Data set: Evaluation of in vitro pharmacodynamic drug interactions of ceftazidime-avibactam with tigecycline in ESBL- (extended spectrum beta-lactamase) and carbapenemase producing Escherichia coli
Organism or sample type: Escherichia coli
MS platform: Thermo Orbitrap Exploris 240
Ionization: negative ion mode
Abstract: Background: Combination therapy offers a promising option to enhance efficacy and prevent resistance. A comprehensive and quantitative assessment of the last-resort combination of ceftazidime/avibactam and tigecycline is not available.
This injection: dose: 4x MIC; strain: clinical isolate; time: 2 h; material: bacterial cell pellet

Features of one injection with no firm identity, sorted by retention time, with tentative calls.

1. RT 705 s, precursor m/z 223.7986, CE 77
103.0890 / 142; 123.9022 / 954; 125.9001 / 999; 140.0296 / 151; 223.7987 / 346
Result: Likely inorganic or metal-containing ion. This scan alone may not settle the call.

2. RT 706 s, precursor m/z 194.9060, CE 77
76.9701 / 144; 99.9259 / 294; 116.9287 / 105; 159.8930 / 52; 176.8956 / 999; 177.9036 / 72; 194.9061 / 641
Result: Likely inorganic or metal-containing ion.

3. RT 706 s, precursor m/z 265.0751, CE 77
59.0139 / 999 (C2H3O2-); 66.9833 / 230; 134.1298 / 192; 160.0262 / 214; 173.1149 / 198
Result: Tentative composition C10H17O6S-. This scan alone may not settle the call.
